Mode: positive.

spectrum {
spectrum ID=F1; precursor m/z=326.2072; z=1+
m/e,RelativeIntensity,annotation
70.0654,100,C4H8N+
72.0811,5,C4H10N+
74.0603,5,C3H8NO+
84.0809,13,C5H10N+
86.0965,24,C5H12N+
98.0601,7,C5H8NO+
100.0757,4,C5H10NO+
116.0707,22,C5H10NO2+
120.0808,5,C8H10N+
126.0549,5,C6H8NO2+
129.1022,5,C6H13N2O+
145.0972,11,C6H13N2O2+
146.0813,8,C6H12NO3+
183.1492,30,C10H19N2O+
211.1441,33,C11H19N2O2+
213.1235,96,C10H17N2O3+
214.1273,6,
326.2076,8,C16H28N3O4+ (precursor)
}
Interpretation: Tentatively Ile-Pro-Pro, CCC(C)C(N)C(=O)N1CCCC1C(=O)N1CCCC1C(=O)O or a related isomer (C16H27N3O4, [M+H]+). Class: Polypeptides. Observed at 0.6 min.
Candidates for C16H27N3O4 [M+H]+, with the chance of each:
- 0.56 Ile-Pro-Pro, CCC(C)C(N)C(=O)N1CCCC1C(=O)N1CCCC1C(=O)O
- 0.13 Leu-Pro-Pro, CC(C)CC(N)C(=O)N1CCCC1C(=O)N1CCCC1C(=O)O
- 0.31 none of these

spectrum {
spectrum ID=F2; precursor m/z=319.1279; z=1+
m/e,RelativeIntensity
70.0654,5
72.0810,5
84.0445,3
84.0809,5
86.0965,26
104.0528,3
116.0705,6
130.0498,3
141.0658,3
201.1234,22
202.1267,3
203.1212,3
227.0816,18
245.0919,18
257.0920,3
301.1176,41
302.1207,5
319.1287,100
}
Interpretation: Losses from the precursor: H2O to 301.1176. Tentative formulas, best first: C16H19N2O5+, score 0.90. The first would be C16H18N2O5 as [M+H]+. If C16H19N2O5+: main product ions: 301.1176 C16H17N2O4+, 257.0920 C14H13N2O3+, 245.0919 C13H13N2O3+, 227.0816 C13H11N2O2+, 141.0658 C6H9N2O2+, 130.0498 C5H8NO3+, 116.0705 C5H10NO2+, 86.0965 C5H12N+, 84.0809 C5H10N+, 84.0445 C4H6NO+, 72.0810 C4H10N+, 70.0654 C4H8N+. Observed at 0.6 min.

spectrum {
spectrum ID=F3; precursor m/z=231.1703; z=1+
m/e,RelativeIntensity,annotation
69.0702,5,C5H9+
85.0285,27,C4H5O2+
86.0965,100,C5H12N+
173.0809,5,
231.1704,4,C11H23N2O3+ (precursor)
}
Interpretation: Ion C11H23N2O3+, likely [M+H]+ of C11H22N2O3; structure open. Class: Carboxylic acids and derivatives. Observed at 0.6 min.
Candidates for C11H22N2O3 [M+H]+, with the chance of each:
- 0.11 H-Ile-Val-OH, CCC(C)C(N)C(=O)NC(C(=O)O)C(C)C
- 0.05 Leucylvaline, CC(C)CC(N)C(=O)NC(C(=O)O)C(C)C
- 0.84 none of these

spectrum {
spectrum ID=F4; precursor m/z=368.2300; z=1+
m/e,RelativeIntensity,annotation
70.0655,28,C4H8N+
72.0811,14,C4H10N+
84.0809,10,C5H10N+
86.0965,8,C5H12N+
110.0713,100,C5H8N3+
120.0808,23,C8H10N+
127.0866,19,C6H11N2O+
138.0659,12,C6H8N3O+
155.0817,16,C7H11N2O2+
164.1184,18,C9H14N3+
207.1132,10,C11H15N2O2+
209.1399,60,C10H17N4O+
213.1237,9,C10H17N2O3+
235.1078,18,C12H15N2O3+
237.1346,47,C11H17N4O2+
252.0688,11,
270.0968,24,
368.2273,17,C17H30N5O4+ (precursor)
}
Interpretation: Ion C17H30N5O4+, likely [M+H]+ of C17H29N5O4; structure open. Observed at 0.6 min.
Candidates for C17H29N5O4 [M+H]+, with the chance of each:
- 0.17 CCC(C)C(NC(=O)C(NC(=O)C(N)Cc1cnc[nH]1)C(C)C)C(=O)O
- 0.06 CC(C)CC(NC(=O)C(NC(=O)C(N)Cc1cnc[nH]1)C(C)C)C(=O)O
- 0.77 none of these

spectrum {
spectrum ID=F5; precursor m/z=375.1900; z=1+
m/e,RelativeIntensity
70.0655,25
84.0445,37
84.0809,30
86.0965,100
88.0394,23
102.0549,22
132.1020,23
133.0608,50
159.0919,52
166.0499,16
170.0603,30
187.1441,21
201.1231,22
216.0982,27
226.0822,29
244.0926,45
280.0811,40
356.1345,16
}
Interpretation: By mass alone: 159.0919 C10H11N2+, 132.1020 C6H14NO2+, 102.0549 C4H8NO2+, 88.0394 C3H6NO2+, 86.0965 C5H12N+, 84.0809 C5H10N+, 84.0445 C4H6NO+, 70.0655 C4H8N+. Observed at 0.6 min.

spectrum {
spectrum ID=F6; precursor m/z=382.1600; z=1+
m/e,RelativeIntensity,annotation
70.0654,10,C4H8N+
74.0603,4,C3H8NO+
84.0444,5,C4H6NO+
84.0810,7,C5H10N+
86.0965,14,C5H12N+
97.0284,5,C5H5O2+
102.0552,4,C4H8NO2+
120.0808,100,C8H10N+
121.0842,5,
130.0500,6,C5H8NO3+
136.0759,5,C8H10NO+
207.1132,10,C11H15N2O2+
217.0815,19,C8H13N2O5+
217.0980,13,C12H13N2O2+
235.0899,5,
235.1115,13,C15H13N3+•
263.1029,14,C13H15N2O4+
364.1475,6,
}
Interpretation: Ion C17H24N3O7+, likely [M+H]+ of C17H23N3O7; structure open. A better scan would help confirm this. Observed at 0.7 min.
Candidates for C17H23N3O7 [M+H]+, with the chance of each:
- 0.20 Phe-Glu-Ser, NC(Cc1ccccc1)C(=O)NC(CCC(=O)O)C(=O)NC(CO)C(=O)O
- 0.08 Glu-Phe-Ser, NC(CCC(=O)O)C(=O)NC(Cc1ccccc1)C(=O)NC(CO)C(=O)O
- 0.72 none of these

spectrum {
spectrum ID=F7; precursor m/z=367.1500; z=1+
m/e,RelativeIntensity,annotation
70.0654,24,C4H8N+
86.0965,18,C5H12N+
110.0713,42,
120.0808,19,C8H10N+
127.0866,19,C6H11N2O+
130.0651,22,C9H8N+
132.0807,17,C9H10N+
144.0809,32,C10H10N+
146.0601,46,C9H8NO+
156.0808,35,C11H10N+
188.0706,92,C11H10NO2+
229.0973,100,C13H13N2O2+
258.1121,20,C15H16NO3+
270.0971,34,C12H16NO6+ loss of C5H7NO
276.1228,16,C15H18NO4+ loss of C2H5NO3
331.1284,23,C17H19N2O5+ loss of 2 H2O
332.1118,36,C17H18NO6+ loss of H2O + NH3
349.1396,47,C17H21N2O6+ loss of H2O
}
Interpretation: Tentatively 1-beta-D-Glucopyranosyl-L-tryptophan, NC(Cc1cn(C2OC(CO)C(O)C(O)C2O)c2ccccc12)C(=O)O or a related isomer (C17H22N2O7, [M+H]+). Observed at 0.7 min.
Candidates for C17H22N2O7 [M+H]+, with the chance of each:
- 0.16 1-beta-D-Glucopyranosyl-L-tryptophan, NC(Cc1cn(C2OC(CO)C(O)C(O)C2O)c2ccccc12)C(=O)O
- 0.04 Tryptophan 2-C-mannoside, NC(Cc1c(C2OC(CO)C(O)C(O)C2O)[nH]c2ccccc12)C(=O)O
- 0.80 none of these

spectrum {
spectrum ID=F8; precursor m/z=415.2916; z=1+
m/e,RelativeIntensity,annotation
70.0654,44,C4H8N+
72.0811,9,C4H10N+
84.0809,5,C5H10N+
86.0965,57,C5H12N+
101.0598,5,C5H9O2+
116.0706,98,C5H10NO2+
118.0863,9,C5H12NO2+
128.1071,6,C7H14NO+
145.1335,8,C7H17N2O+
166.0862,8,C9H12NO2+
187.1441,33,C9H19N2O2+
196.0971,7,C10H14NO3+
215.1391,9,C10H19N2O3+
217.1185,10,C9H17N2O4+
229.1547,100,C11H21N2O3+
230.1583,7,
244.1176,12,C11H18NO5+
262.1283,20,
}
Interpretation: Tentative composition C20H39N4O5+. This ion alone may not settle the call. Observed at 0.7 min.

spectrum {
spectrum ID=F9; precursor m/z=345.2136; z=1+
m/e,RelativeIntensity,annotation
70.0654,49,C4H8N+
72.0810,100,C4H10N+
84.0445,18,C4H6NO+
84.0809,36,C5H10N+
86.0965,71,C5H12N+
116.0706,60,C5H10NO2+
118.0862,72,C5H12NO2+
129.1022,29,C6H13N2O+
182.1289,45,C9H16N3O+
183.1129,66,C9H15N2O2+
200.1398,22,C9H18N3O2+
201.1232,23,C9H17N2O3+
210.1239,13,C10H16N3O2+
211.1082,13,C10H15N2O3+
231.0972,14,C9H15N2O5+
309.0504,14,
327.0616,38,
327.2022,19,C15H27N4O4+ loss of H2O
}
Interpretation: Tentatively Gln-Val-Val, CC(C)C(NC(=O)C(NC(=O)C(N)CCC(N)=O)C(C)C)C(=O)O or a related isomer (C15H28N4O5, [M+H]+). Observed at 0.7 min.
Candidates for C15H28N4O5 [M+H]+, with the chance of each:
- 0.39 Gln-Val-Val, CC(C)C(NC(=O)C(NC(=O)C(N)CCC(N)=O)C(C)C)C(=O)O
- 0.61 none of these

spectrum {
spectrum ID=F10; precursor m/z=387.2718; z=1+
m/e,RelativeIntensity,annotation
60.0560,8,
70.0655,56,C4H8N+
72.0811,33,C4H10N+
84.0809,14,C5H10N+
86.0966,22,C5H12N+
97.0286,11,C5H5O2+
112.0869,16,C5H10N3+
116.0708,14,C5H10NO2+
120.0446,10,C7H6NO+
154.0500,8,C7H8NO3+
157.1082,10,C6H13N4O+
169.1334,13,C9H17N2O+
211.1559,23,C10H19N4O+
216.0862,11,C7H12N4O4+•
234.0970,10,
274.1873,25,C11H24N5O3+
370.2455,10,C17H32N5O4+ loss of NH3
387.2717,100,C17H35N6O4+ (precursor)
}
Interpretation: Ion C17H35N6O4+, likely [M+H]+ of C17H34N6O4; structure open. Class: Polypeptides. Observed at 0.7 min.
Candidates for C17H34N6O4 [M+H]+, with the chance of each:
- 0.17 Arg-Val-Ile, CCC(C)C(NC(=O)C(NC(=O)C(N)CCCN=C(N)N)C(C)C)C(=O)O
- 0.09 Arg-Val-Leu, CC(C)CC(NC(=O)C(NC(=O)C(N)CCCN=C(N)N)C(C)C)C(=O)O
- 0.74 none of these

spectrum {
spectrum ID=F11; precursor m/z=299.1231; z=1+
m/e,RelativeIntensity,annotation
70.0655,27,C4H8N+
72.0447,66,C3H6NO+
83.0493,13,C5H7O+
100.0757,20,C5H10NO+
111.0441,13,C6H7O2+
116.0707,20,C5H10NO2+
128.0707,15,C6H10NO2+
146.0812,70,C6H12NO3+
160.0395,26,C9H6NO2+
166.0500,35,C8H8NO3+
178.0500,40,C9H8NO3+
188.0344,24,C10H6NO3+
190.0499,28,C10H8NO3+
202.0501,20,C11H8NO3+ loss of C2H11NO3
208.0604,50,C10H10NO4+ loss of C3H9NO2
220.0606,21,C11H10NO4+ loss of C2H9NO2
264.0865,23,C13H14NO5+ loss of H2O + NH3
282.0969,100,C13H16NO6+ loss of NH3
}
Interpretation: Tentative composition C13H19N2O6+. A better scan would help confirm this. Observed at 0.7 min.

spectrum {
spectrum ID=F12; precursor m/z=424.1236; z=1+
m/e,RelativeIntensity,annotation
70.0654,50,C4H8N+
84.0445,29,C4H6NO+
84.0809,65,C5H10N+
85.0286,39,C4H5O2+
86.0965,47,C5H12N+
102.0549,25,C4H8NO2+
120.0808,100,C8H10N+
129.1023,60,
130.0501,37,C5H8NO3+
147.0764,38,
148.0607,24,C5H10NO4+
231.1119,21,
249.1232,26,
276.0858,23,C14H14NO5+
294.0966,22,C14H16NO6+
376.1046,28,
406.1146,23,C19H20NO9+ loss of H2O
424.1223,72,C19H22NO10+ (precursor)
}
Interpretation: Tentative composition C19H22NO10+. This ion alone may not settle the call. Observed at 0.7 min.

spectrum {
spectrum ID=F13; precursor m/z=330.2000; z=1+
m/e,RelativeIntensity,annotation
70.0655,83,C4H8N+
72.0811,21,C4H10N+
84.0809,9,C5H10N+
86.0965,67,C5H12N+
89.0710,7,C3H9N2O+
116.0707,68,C5H10NO2+
132.1020,7,C6H14NO2+
148.0395,10,C8H6NO2+
166.0500,100,C8H8NO3+
183.1497,10,C10H19N2O+
186.1239,13,C8H16N3O2+
187.1439,11,C9H19N2O2+
211.1440,7,C11H19N2O2+
215.1394,9,C10H19N2O3+
217.1186,71,C9H17N2O4+
284.0758,9,
312.0710,12,
330.2039,10,C15H28N3O5+ (precursor)
}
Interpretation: Tentatively Ile-Thr-Pro, CCC(C)C(N)C(=O)NC(C(=O)N1CCCC1C(=O)O)C(C)O or a related isomer (C15H27N3O5, [M+H]+). Class: Carboxylic acids and derivatives. Observed at 0.8 min.
Candidates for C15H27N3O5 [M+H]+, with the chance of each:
- 0.09 Ile-Thr-Pro, CCC(C)C(N)C(=O)NC(C(=O)N1CCCC1C(=O)O)C(C)O
- 0.07 Leu-Thr-Pro, CC(C)CC(N)C(=O)NC(C(=O)N1CCCC1C(=O)O)C(C)O
- 0.84 none of these

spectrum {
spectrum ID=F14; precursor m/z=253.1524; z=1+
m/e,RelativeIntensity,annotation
60.0448,56,C2H6NO+
70.0655,6,C4H8N+
72.0812,4,C4H10N+
84.0810,7,C5H10N+
86.0966,6,C5H12N+
120.0808,76,C8H10N+
129.1021,4,C6H13N2O+
140.0684,10,C5H11NNaO2+
154.0839,10,C6H13NNaO2+ loss of C5H9NO
162.0916,5,C10H12NO+ loss of CH10NNaO2
164.0427,6,
166.0864,100,C9H12NO2+ loss of C2H10NNaO
167.0900,6,
185.0120,5,
203.0227,20,
207.1129,24,
235.1095,6,
253.1524,62,C11H22N2NaO3+ (precursor)
}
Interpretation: Tentative composition C11H22N2NaO3+. Class: Carboxylic acids and derivatives. Observed at 0.8 min.

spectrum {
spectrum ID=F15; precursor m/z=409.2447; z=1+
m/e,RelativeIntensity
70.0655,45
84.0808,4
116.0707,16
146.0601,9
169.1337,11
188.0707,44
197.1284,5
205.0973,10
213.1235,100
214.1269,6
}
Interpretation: By mass alone: 169.1337 C9H17N2O+, 116.0707 C5H10NO2+, 70.0655 C4H8N+. Tentative formulas, best first: C20H33N4O5+, score 0.27. Observed at 0.8 min.

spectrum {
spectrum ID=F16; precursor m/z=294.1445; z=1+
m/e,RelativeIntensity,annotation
83.0605,58,C4H7N2+
84.0445,45,C4H6NO+
84.0810,8,C5H10N+
86.0966,11,C5H12N+
101.0710,12,C4H9N2O+
120.0808,100,C8H10N+
130.0651,7,C9H8N+
132.0809,9,C9H10N+
145.0735,10,
166.0864,72,C9H12NO2+
186.0913,7,C12H12NO+
230.1295,11,C13H16N3O+ loss of CH2O2 + H2O
231.1129,45,C13H15N2O2+ loss of CH5NO2
248.1280,23,
257.0917,11,
275.1024,19,
276.1344,88,C14H18N3O3+ loss of H2O
277.1157,33,
}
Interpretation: Tentatively Gln-Phe, NC(=O)CCC(N)C(=O)NC(Cc1ccccc1)C(=O)O or a related isomer (C14H19N3O4, [M+H]+). Observed at 0.8 min.
Candidates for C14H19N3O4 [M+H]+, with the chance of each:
- 0.67 Gln-Phe, NC(=O)CCC(N)C(=O)NC(Cc1ccccc1)C(=O)O
- 0.33 none of these

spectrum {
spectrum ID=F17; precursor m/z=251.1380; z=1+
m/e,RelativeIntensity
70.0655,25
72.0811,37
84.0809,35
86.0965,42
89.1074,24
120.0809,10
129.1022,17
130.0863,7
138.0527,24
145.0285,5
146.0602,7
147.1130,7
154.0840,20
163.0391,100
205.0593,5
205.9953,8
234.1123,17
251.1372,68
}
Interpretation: Losses from the precursor: NH3 to 234.1123. Tentative formulas, best first: C13H19N2O3+, score 0.69. The first would be C13H18N2O3 as [M+H]+. If C13H19N2O3+: peaks explained: 234.1123 C13H16NO3+, 163.0391 C9H7O3+, 147.1130 C6H15N2O2+, 146.0602 C9H8NO+, 130.0863 C6H12NO2+, 129.1022 C6H13N2O+, 120.0809 C8H10N+, 89.1074 C4H13N2+, 86.0965 C5H12N+, 84.0809 C5H10N+, 72.0811 C4H10N+, 70.0655 C4H8N+. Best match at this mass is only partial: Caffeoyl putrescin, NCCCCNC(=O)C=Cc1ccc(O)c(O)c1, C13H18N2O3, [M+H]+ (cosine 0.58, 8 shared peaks). Observed at 0.8 min.

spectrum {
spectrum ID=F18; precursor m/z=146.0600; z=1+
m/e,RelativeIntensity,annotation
60.0812,5,
72.0810,9,
86.0965,53,
87.0441,9,
91.0542,4,C7H7+ loss of C2HNO
118.0651,100,C8H8N+ loss of CO
122.0192,11,
146.0601,38,C9H8NO+ (precursor)
}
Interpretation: Ion formula C9H8NO+; adduct and structure open. A better scan would help confirm this. Observed at 0.8 min.

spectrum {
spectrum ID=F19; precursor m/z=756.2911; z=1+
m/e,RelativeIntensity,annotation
85.0285,20,C4H5O2+
97.0285,30,C5H5O2+
143.0704,23,C7H11O3+
160.0390,4,C9H6NO2+
166.0499,21,C8H8NO3+
178.0499,11,C9H8NO3+
208.0604,5,C10H10NO4+
232.0607,5,C12H10NO4+
262.0705,10,C13H12NO5+
280.0812,16,C13H14NO6+
298.0916,100,C13H16NO7+
299.0949,6,
}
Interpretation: Tentative composition C31H50NO20+. Observed at 0.8 min.

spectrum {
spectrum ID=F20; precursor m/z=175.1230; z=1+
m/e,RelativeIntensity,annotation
70.0653,5,C4H8N+
100.0757,65,
101.0790,8,
118.0656,4,C8H8N+ loss of C3H7N
125.0025,8,
130.0652,8,C9H8N+ loss of C2H7N
148.1121,100,C10H14N+ loss of HCN
149.1158,5,
157.0762,10,
158.0604,8,
175.1230,54,C11H15N2+ (precursor)
}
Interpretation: Tentative composition C11H15N2+. A better scan would help confirm this. Observed at 0.8 min.

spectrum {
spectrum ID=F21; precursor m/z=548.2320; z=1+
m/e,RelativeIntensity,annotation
72.0810,8,C4H10N+
85.0286,23,C4H5O2+
86.0966,23,C5H12N+
97.0284,24,C5H5O2+
120.0808,25,C8H10N+
127.0390,11,C6H7O3+
132.0809,18,C9H10N+
136.0757,13,C8H10NO+
146.0600,10,C9H8NO+
166.0864,29,C9H12NO2+
178.0861,13,C10H12NO2+
188.0706,51,C11H10NO2+
205.0968,14,
244.0955,17,
246.1126,9,C14H16NO3+
264.1233,28,C14H18NO4+
292.1173,43,C15H18NO5+
310.1278,100,C15H20NO6+
}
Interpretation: Tentative composition C24H38NO13+. Observed at 0.8 min.

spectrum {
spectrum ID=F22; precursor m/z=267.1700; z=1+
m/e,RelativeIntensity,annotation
72.0811,73,C4H10N+ from *CCCCN
74.0603,34,C3H8NO+
89.1074,4,C4H13N2+ from *NCCCCN
120.0808,12,C8H10N+
137.0598,60,C8H9O2+ from *Cc1ccc(O)c(OC)c1
166.0864,19,C9H12NO2+
179.0704,22,C10H11O3+ from *C(=O)CCc1ccc(O)c(OC)c1
250.1438,100,C14H20NO3+ loss of NH3
251.1471,7,
267.1701,69,C14H23N2O3+ (precursor)
}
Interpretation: [M+H]+ of C14H22N2O3, probably COc1cc(CCC(=O)NCCCCN)ccc1O. Observed at 0.8 min.
Candidates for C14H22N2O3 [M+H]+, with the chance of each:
- 0.75 COc1cc(CCC(=O)NCCCCN)ccc1O
- 0.25 none of these

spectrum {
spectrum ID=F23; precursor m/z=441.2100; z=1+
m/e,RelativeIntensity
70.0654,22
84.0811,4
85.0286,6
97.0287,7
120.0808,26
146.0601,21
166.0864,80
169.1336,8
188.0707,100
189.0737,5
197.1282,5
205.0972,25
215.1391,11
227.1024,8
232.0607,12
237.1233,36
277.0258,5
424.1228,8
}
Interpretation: By mass alone: 169.1336 C9H17N2O+, 120.0808 C8H10N+, 97.0287 C5H5O2+, 85.0286 C4H5O2+, 70.0654 C4H8N+. Observed at 0.8 min.

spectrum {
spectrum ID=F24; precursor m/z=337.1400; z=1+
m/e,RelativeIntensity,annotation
70.0655,17,C4H8N+
72.0811,15,C4H10N+
84.0808,15,C5H10N+
86.0965,26,C5H12N+
116.0706,18,C5H10NO2+
120.0808,100,C8H10N+
129.1024,24,C6H13N2O+
130.0654,10,C9H8N+
136.0760,11,C8H10NO+
146.0601,13,C9H8NO+
188.0708,26,C11H10NO2+
191.1183,11,C11H15N2O+
212.1036,12,C11H16O4+•
229.0972,20,C13H13N2O2+
235.1080,71,C12H15N2O3+
240.0863,26,C11H14NO5+ loss of C5H7NO
319.1290,15,C16H19N2O5+ loss of H2O
337.1407,16,C16H21N2O6+ (precursor)
}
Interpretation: Tentative composition C16H21N2O6+. Observed at 0.8 min.

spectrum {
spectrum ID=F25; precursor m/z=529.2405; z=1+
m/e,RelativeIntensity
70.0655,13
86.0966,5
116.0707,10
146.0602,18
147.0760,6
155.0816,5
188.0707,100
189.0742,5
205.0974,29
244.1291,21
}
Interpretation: By mass alone: 147.0760 C5H11N2O3+, 116.0707 C5H10NO2+, 70.0655 C4H8N+. Observed at 0.8 min.

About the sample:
Sample origin: Homo sapiens
Mass spectrometer: Q Exactive
Preparation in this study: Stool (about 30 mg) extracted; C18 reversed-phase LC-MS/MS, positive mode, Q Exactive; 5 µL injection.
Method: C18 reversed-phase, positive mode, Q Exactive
Material: feces
Clinical group: inflammatory bowel disease
Project: SEED - Hyperbaric
Tags: stool
Accession: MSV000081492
